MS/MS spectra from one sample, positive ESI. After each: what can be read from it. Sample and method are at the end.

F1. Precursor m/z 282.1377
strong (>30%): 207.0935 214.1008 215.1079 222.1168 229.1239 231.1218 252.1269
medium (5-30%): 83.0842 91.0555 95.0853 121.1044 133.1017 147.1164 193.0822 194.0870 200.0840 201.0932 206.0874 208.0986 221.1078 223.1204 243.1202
Losses from the precursor: CH2O to 252.1269, C2H4O2 to 222.1168. Small ions: 147.1164 C11H15+, 133.1017 C10H13+, 95.0853 C7H11+. Formula candidates: C14H21ClN3O+ 0.21. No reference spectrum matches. Observed at 487 s.

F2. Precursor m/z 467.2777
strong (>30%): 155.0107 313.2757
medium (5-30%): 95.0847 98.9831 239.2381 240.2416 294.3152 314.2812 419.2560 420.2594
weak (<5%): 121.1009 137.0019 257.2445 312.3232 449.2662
Likely the lipid LPG 16:0 (C22H45O9P, [M+H-H2O]+). Observed at 454 s.

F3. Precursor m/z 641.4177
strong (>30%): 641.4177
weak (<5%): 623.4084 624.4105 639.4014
Ion formula probably C40H58NaO5+. Observed at 474 s.

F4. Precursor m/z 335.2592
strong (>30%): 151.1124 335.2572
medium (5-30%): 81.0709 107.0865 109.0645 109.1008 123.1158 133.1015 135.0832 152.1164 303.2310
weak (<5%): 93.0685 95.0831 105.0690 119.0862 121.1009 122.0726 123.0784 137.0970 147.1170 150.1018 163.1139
Ion C21H35O3+, likely [M+H]+ of C21H34O3; structure open. Observed at 470 s.
Structure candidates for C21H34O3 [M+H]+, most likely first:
  CCCc1oc(C=CCCCCCCCCC(=O)OC)c(C)c1C (in silico): 16%
  COC(=O)CC(C)CCC1(C)C2=C(CCC1C)C(C)(C)C(=O)CC2: 3%
  none of these: 81%
Assigned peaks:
  m/z 105.0690 C8H9+
  m/z 109.0645 C7H9O+
  m/z 109.1008 C8H13+
  m/z 119.0862 C9H11+
  m/z 121.1009 C9H13+
  m/z 133.1015 C10H13+
  m/z 147.1170 C11H15+
  m/z 151.1124 C10H15O+
  m/z 303.2310 C20H31O2+ loss of CH4O
  m/z 335.2572 C21H35O3+ (precursor)

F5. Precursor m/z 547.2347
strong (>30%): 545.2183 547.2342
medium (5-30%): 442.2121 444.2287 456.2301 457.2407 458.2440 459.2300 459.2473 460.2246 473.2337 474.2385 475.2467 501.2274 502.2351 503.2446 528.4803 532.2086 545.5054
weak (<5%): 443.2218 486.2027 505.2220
Losses from the precursor: CO2 to 503.2446, CH2O2 to 501.2274, C2H2O3 to 473.2337. Formula candidates: C33H31N4O4+ 0.14. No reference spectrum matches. Observed at 507 s.

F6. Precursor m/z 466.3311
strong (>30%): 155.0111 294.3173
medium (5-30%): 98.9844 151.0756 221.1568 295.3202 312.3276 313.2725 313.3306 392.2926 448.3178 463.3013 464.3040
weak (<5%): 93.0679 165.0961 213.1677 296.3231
The ion is C23H49NO6P+. A better scan would help confirm this. Observed at 443 s.

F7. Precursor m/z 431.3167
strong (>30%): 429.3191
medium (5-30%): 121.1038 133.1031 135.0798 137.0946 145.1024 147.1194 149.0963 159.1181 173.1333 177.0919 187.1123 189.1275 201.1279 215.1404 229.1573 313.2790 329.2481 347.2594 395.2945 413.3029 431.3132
The ion is C27H43O4+. Observed at 455 s.

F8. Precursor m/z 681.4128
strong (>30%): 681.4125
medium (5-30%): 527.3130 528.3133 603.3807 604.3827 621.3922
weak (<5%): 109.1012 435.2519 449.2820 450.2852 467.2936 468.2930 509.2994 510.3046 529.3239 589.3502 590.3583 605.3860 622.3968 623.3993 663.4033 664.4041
Likely Fucoxanthin, CC(=O)OC1CC(C)(C)C(=C=CC(C)=CC=CC(C)=CC=CC=C(C)C=CC=C(C)C(=O)CC23OC2(C)CC(O)CC3(C)C)C(C)(O)C1 (C42H58O6, [M+Na]+). Class: Prenol lipids. Observed at 505 s.
Structure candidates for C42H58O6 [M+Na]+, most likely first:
  Fucoxanthin, CC(=O)OC1CC(C)(C)C(=C=CC(C)=CC=CC(C)=CC=CC=C(C)C=CC=C(C)C(=O)CC23OC2(C)CC(O)CC3(C)C)C(C)(O)C1: 80%
  CC(=O)OC1CC(C)(C)C2(C=CC(C)=CC=CC(C)=CC=CC=C(C)C=CC=C(C)C(=O)CC34OC3(C)CC(O)CC4(C)C)OC2(C)C1: 3%
  none of these: 17%
Assigned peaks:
  m/z 109.1012 C8H13+
  m/z 621.3922 C40H54NaO4+ loss of C2H4O2
  m/z 663.4033 C42H56NaO5+ loss of H2O
  m/z 681.4125 C42H58NaO6+ (precursor)

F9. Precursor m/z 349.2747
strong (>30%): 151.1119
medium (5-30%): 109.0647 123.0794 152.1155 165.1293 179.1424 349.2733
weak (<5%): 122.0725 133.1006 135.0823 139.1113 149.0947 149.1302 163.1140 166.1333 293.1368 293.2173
Ion C22H37O3+, likely [M+H]+ of C22H36O3; structure open. A better scan would help confirm this. Observed at 446 s.
Structure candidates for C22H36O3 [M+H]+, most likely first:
  12,15-Epoxy-13,14-dimethyleicosa-10,12,14-trienoic acid, CCCCCc1oc(C=CCCCCCCCCC(=O)O)c(C)c1C: 45%
  10-(4-octylfuran-3-yl)dec-8-enoic acid, CCCCCCCCc1cocc1CC=CCCCCCCC(=O)O: 4%
  none of these: 51%
Assigned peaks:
  m/z 109.0647 C7H9O+
  m/z 151.1119 C10H15O+
  m/z 179.1424 C12H19O+
  m/z 349.2733 C22H37O3+ (precursor)

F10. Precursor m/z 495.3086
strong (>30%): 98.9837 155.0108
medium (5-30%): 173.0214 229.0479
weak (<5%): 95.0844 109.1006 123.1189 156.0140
Ion C24H48O8P+, likely [M+H]+ of C24H47O8P; structure open. Observed at 490 s.
Assigned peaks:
  m/z 98.9837 H4O4P+
  m/z 155.0108 C3H8O5P+
  m/z 173.0214 C3H10O6P+
  m/z 229.0479 C6H14O7P+

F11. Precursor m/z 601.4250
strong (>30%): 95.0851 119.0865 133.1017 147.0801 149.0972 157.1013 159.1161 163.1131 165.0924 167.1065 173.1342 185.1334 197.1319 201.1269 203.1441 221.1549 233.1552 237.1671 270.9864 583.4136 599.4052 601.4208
Ion formula probably C40H57O4+. Observed at 447 s.
Assigned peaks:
  m/z 95.0851 C7H11+
  m/z 119.0865 C9H11+
  m/z 133.1017 C10H13+
  m/z 147.0801 C10H11O+
  m/z 157.1013 C12H13+
  m/z 159.1161 C12H15+
  m/z 167.1065 C10H15O2+
  m/z 185.1334 C14H17+
  m/z 197.1319 C15H17+
  m/z 201.1269 C14H17O+
  m/z 203.1441 C14H19O+
  m/z 583.4136 C40H55O3+ loss of H2O
  m/z 601.4208 C40H57O4+ (precursor)

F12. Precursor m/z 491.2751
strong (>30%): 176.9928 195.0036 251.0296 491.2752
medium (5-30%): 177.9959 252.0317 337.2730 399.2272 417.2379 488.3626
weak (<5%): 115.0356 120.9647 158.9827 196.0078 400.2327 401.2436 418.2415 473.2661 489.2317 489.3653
Tentatively the lipid LPG O-16:1 (C22H45O8P, [M+Na]+). Observed at 472 s.
Assigned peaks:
  m/z 176.9928 C3H7NaO5P+
  m/z 195.0036 C3H9NaO6P+
  m/z 251.0296 C6H13NaO7P+
  m/z 399.2272 C19H37NaO5P+ loss of C3H8O3
  m/z 473.2661 C22H43NaO7P+ loss of H2O
  m/z 491.2752 C22H45NaO8P+ (precursor)

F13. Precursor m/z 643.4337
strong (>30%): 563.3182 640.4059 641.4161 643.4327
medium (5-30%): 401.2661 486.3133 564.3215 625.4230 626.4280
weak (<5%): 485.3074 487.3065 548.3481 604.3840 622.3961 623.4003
Ion formula probably C40H60NaO5+. A better scan would help confirm this. Observed at 448 s.

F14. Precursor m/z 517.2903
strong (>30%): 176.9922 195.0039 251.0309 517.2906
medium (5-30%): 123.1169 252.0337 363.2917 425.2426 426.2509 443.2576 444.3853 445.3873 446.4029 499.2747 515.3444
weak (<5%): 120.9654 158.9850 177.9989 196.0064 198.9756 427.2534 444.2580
The ion is C24H47NaO8P+. Observed at 490 s.
Assigned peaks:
  m/z 123.1169 C9H15+
  m/z 158.9850 C5H4O4P+
  m/z 176.9922 C3H7NaO5P+
  m/z 195.0039 C3H9NaO6P+
  m/z 425.2426 C21H39NaO5P+ loss of C3H8O3
  m/z 443.2576 C23H40O6P+ loss of CH7NaO2
  m/z 517.2906 C24H47NaO8P+ (precursor)

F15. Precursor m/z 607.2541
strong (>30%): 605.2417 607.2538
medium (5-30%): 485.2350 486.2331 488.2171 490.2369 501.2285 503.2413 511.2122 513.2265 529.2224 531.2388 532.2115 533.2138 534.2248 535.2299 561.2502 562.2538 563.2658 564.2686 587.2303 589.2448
Ion C35H35N4O6+, likely [M+H]+ of C35H34N4O6; structure open. Observed at 477 s.
Structure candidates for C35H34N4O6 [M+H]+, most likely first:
  C=Cc1c(C)c2cc3nc(cc4[nH]c(cc5nc(cc1[nH]2)C(C)=C5CCC(=O)O)c(C)c4C=CC(=O)O)C(CCC(=O)O)=C3C: 29%
  C=CC1=C(C)C2=NC1=CC1=NC(=CC3=NC(=C(CC(=O)OC)C4=NC(=C2)C(C)=C4CCC(=O)O)C(C(=O)O)=C3C)C(CC)=C1C (in silico): 5%
  none of these: 66%
Assigned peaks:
  m/z 485.2350 C32H29N4O+
  m/z 488.2171 C28H30N3O5+
  m/z 490.2369 C33H32NO3+
  m/z 529.2224 C33H29N4O3+ loss of C2H6O3
  m/z 531.2388 C33H31N4O3+ loss of C2H4O3
  m/z 532.2115 C34H30NO5+ loss of CH5N3O
  m/z 534.2248 C34H32NO5+ loss of CH3N3O
  m/z 561.2502 C34H33N4O4+ loss of CH2O2
  m/z 563.2658 C34H35N4O4+ loss of CO2
  m/z 589.2448 C35H33N4O5+ loss of H2O
  m/z 607.2538 C35H35N4O6+ (precursor)

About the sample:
Source: Kyphosus hawaiiensis
Mass spectrometer: maXis
Study design: Untargeted metabolomics of gut sections from Kyphosus fish fed monodiets of seaweeds (Sargassum, Gracilaria or a mixture) in captivity, compared with wild-caught fish. The design compares diets and gut sections.
Preparation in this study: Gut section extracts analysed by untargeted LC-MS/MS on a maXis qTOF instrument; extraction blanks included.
Setting: farmed
Material: hindgut
Treatment: Sargassum diet
Data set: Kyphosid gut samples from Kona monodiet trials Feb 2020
Keywords: fish, seaweed, digestion, metabolomics
